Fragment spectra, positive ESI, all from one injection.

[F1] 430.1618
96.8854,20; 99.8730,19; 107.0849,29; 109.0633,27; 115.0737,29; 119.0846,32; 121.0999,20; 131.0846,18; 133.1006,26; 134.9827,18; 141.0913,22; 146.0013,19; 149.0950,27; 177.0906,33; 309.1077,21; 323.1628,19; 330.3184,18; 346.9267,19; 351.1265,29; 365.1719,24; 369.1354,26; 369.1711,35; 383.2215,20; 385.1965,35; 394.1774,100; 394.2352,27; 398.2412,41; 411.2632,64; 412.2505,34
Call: Low-mass fragments fit 149.0950 C10H13O+, 133.1006 C10H13+, 131.0846 C10H11+, 119.0846 C9H11+, 107.0849 C8H11+. RT 411 s.

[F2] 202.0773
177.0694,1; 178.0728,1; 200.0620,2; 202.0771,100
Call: Probably not a sample metabolite as such: calcium adduct ion, CaC10H14N2+. RT 390 s.

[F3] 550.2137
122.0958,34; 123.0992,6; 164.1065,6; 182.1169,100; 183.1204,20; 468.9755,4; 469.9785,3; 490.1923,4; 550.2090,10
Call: Low-mass fragments fit 164.1065 C10H14NO+, 122.0958 C8H12N+. RT 413 s.

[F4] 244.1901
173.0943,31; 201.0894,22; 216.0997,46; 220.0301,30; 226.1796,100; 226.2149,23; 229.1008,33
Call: Best ion formula, uncertain: C13H26NO3+. This scan alone may not settle the call. RT 394 s.

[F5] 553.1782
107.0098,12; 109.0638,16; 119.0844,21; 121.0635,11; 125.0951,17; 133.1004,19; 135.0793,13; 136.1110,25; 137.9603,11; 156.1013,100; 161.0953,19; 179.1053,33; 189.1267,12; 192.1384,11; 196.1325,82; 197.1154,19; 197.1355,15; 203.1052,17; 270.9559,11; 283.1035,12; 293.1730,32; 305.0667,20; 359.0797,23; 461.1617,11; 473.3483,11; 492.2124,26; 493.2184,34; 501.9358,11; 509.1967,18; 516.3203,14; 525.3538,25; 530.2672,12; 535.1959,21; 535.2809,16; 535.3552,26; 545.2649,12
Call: Low-mass fragments fit 156.1013 C8H14NO2+, 136.1110 C9H14N+, 133.1004 C10H13+, 119.0844 C9H11+. RT 391 s.

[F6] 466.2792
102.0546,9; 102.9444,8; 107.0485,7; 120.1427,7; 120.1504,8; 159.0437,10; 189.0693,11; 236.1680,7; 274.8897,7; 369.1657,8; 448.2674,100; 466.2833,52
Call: Best ion formula, uncertain: C25H40NO7+. RT 411 s.
Peak assignments: 102.0546 C4H8NO2+; 107.0485 C7H7O+; 159.0437 C10H7O2+; 189.0693 C15H9+; 448.2674 C25H38NO6+; 466.2833 C25H40NO7+ (precursor)
Ranked candidates for C25H39NO7 [M+H]+: CCN1CC2(COC)CCC(O)C34C5CC6C(OC)CC7(OCOC7(C(OC)C23)C14)C5C6O 0.11; CCN1CC2(COC)CCC(OC)C34C2CC2(OCOC25CC(OC)C2CC3(O)C5C2O)C14 0.04; not listed 0.85

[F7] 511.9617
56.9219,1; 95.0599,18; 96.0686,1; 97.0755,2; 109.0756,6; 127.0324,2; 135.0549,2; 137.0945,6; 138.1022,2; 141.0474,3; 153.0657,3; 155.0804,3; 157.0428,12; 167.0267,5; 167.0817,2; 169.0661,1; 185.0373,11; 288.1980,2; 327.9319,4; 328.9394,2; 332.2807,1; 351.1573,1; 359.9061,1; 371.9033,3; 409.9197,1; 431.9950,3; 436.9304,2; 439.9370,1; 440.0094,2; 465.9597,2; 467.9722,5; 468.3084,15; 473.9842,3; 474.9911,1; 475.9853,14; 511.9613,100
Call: Losses from the precursor: HPO3 to 431.9950. Low-mass fragments fit 155.0804 C7H11N2O2+, 153.0657 C7H9N2O2+, 138.1022 C7H12N3+, 109.0756 C6H9N2+, 97.0755 C5H9N2+, 95.0599 C5H7N2+. RT 399 s.

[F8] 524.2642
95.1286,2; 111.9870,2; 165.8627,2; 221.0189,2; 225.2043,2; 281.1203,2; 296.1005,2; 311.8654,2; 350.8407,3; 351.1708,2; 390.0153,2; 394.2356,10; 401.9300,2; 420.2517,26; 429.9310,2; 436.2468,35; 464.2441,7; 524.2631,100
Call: Best ion formula, uncertain: C30H38NO7+. This scan alone may not settle the call. RT 417 s.
Peak assignments: 394.2356 C25H32NO3+; 420.2517 C27H34NO3+; 436.2468 C27H34NO4+; 524.2631 C30H38NO7+ (precursor)

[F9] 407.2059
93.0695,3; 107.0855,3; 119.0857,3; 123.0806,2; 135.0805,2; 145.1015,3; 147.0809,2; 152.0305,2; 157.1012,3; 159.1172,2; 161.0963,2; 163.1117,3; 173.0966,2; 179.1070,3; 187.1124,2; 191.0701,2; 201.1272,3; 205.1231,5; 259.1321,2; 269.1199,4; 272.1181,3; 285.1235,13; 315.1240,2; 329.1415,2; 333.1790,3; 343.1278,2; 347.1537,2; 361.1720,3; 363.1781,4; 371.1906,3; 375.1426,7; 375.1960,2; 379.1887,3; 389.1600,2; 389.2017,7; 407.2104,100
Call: Low-mass fragments fit 107.0855 C8H11+, 93.0695 C7H9+. RT 401 s.

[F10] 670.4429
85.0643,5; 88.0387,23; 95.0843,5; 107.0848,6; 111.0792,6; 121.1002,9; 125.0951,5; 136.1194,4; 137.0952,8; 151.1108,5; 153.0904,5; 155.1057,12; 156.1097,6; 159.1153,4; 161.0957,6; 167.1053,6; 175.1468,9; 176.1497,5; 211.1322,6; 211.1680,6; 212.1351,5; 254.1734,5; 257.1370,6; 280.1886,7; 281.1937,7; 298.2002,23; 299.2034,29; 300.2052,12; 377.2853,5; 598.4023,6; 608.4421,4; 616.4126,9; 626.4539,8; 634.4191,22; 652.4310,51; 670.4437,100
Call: Losses from the precursor: H2O to 652.4310, 2 H2O to 634.4191. Low-mass fragments fit 155.1057 C9H15O2+, 153.0904 C9H13O2+, 151.1108 C10H15O+, 137.0952 C9H13O+, 121.1002 C9H13+, 107.0848 C8H11+, 88.0387 C3H6NO2+, 85.0643 C5H9O+. RT 406 s.

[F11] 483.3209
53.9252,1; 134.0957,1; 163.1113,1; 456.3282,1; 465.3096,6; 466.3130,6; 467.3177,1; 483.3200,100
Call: Best ion formula, uncertain: C29H43N2O4+. RT 390 s.

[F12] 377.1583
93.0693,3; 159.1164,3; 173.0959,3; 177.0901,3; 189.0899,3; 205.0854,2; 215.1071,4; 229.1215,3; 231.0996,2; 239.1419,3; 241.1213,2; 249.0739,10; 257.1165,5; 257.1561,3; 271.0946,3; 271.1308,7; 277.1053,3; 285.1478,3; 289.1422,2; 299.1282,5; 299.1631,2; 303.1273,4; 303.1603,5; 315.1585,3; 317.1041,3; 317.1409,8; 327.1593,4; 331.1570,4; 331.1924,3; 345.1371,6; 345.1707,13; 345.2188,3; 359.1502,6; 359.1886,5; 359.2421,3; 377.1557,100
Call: Composition C20H25O7+; not identified further. This scan alone may not settle the call. RT 397 s.

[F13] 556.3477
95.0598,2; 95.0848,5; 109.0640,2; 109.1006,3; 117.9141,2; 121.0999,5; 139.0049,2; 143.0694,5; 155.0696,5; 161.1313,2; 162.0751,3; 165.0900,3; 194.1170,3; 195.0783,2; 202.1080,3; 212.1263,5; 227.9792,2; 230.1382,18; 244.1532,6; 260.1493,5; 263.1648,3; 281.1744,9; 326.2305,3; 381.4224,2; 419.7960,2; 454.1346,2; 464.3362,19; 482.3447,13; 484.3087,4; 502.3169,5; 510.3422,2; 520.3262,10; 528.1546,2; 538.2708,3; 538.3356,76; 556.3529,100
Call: Losses from the precursor: H2O to 538.3356, 2 H2O to 520.3262, C2H2O3 to 482.3447. Low-mass fragments fit 155.0696 C8H11O3+, 143.0694 C7H11O3+, 95.0848 C7H11+. RT 408 s.

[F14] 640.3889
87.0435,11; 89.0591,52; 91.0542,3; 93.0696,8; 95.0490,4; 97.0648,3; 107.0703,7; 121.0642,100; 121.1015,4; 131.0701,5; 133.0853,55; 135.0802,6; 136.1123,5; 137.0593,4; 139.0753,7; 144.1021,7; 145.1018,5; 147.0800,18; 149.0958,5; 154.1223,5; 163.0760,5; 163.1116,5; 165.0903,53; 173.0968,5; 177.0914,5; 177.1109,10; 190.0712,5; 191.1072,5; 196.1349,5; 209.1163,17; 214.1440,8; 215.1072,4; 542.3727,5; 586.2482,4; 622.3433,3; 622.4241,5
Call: [M+NH4]+ of C30H54O13, probably OCCOCCOCCOCCOCCOCCOCCOCCOCCOCCOCCOCCOc1ccccc1. Likely class: Phenol ethers. RT 398 s.
Peak assignments: 87.0435 C4H7O2+; 89.0591 C4H9O2+ (piece *CCOCCO); 93.0696 C7H9+; 107.0703 C4H11O3+ (piece *OCCOCCO); 121.0642 C8H9O+ (piece *CCOc1ccccc1); 121.1015 C9H13+; 131.0701 C6H11O3+; 133.0853 C6H13O3+ (piece *CCOCCOCCO); 135.0802 C9H11O+; 137.0593 C8H9O2+ (piece *OCCOc1ccccc1); 139.0753 C8H11O2+ (piece *OCCOc1ccccc1); 147.0800 C10H11O+; 149.0958 C10H13O+; 154.1223 C9H16NO+; 163.1116 C11H15O+; 165.0903 C10H13O2+ (piece *CCOCCOc1ccccc1); 177.1109 C8H17O4+ (piece *CCOCCOCCOCCO); 209.1163 C12H17O3+ (piece *CCOCCOCCOc1ccccc1)
Ranked candidates for C30H54O13 [M+NH4]+: OCCOCCOCCOCCOCCOCCOCCOCCOCCOCCOCCOCCOc1ccccc1 0.73; not listed 0.27

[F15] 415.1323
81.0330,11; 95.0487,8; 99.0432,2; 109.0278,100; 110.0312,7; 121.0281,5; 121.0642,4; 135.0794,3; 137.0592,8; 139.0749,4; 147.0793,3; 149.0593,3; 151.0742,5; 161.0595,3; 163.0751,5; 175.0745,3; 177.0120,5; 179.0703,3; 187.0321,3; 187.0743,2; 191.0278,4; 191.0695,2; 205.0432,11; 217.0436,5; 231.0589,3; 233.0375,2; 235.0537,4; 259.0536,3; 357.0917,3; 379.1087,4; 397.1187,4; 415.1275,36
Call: Low-mass fragments fit 137.0592 C8H9O2+, 109.0278 C6H5O2+, 95.0487 C6H7O+, 81.0330 C5H5O+. RT 416 s.

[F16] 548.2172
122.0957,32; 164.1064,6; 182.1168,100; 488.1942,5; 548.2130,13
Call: Ranked ion formulas (unconfirmed): C20H38NO16+ (100% of fragment height); C33H30N3O5+ (100% of fragment height); C24H40NO9P2+ (100% of fragment height). If C20H38NO16+: peaks explained: 488.1942 C18H34NO14+, 182.1168 C10H16NO2+, 164.1064 C10H14NO+, 122.0957 C8H12N+. RT 413 s.

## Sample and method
Source given for the study: environmental samples
Mass spectrometer: LTQ Orbitrap Elite
Setting: coastal pier, diel sampling
Extract: PPL solid-phase extraction
Method: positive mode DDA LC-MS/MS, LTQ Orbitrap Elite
Material: seawater dissolved organic matter
Data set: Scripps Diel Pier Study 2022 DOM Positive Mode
Keywords: DOM, Non-targeted LC-MS/MS, marine, diel
